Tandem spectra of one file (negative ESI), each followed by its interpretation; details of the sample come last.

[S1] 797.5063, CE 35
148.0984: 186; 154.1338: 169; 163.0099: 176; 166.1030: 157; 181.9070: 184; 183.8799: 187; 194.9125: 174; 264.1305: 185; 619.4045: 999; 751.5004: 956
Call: Mass differences fit CH2O2 to 751.5004. The spectrum may be mixed. It comes off at 676 s.

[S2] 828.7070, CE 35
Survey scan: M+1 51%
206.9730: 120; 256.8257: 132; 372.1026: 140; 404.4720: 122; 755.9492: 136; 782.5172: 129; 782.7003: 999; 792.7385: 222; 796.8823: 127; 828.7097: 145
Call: Best ion formula, uncertain: C52H94NO6-. A better scan would help confirm this. It comes off at 677 s.

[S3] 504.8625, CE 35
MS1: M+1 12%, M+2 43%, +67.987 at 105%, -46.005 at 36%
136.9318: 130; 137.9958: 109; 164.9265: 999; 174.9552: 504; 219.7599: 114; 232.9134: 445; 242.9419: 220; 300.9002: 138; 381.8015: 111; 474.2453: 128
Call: Reads as inorganic or metal-containing ion. Estimated probability 0.80. It comes off at 676 s.

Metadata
Source: Homo sapiens
Instrument: Obitrap ID-X Tribrid
Decomposition stage: Skeletonised
Material: tibial bone
Method: HILIC, negative ESI, metabolomics
Clinical group: deceased body donor
Time: 872 days post-mortem
Study: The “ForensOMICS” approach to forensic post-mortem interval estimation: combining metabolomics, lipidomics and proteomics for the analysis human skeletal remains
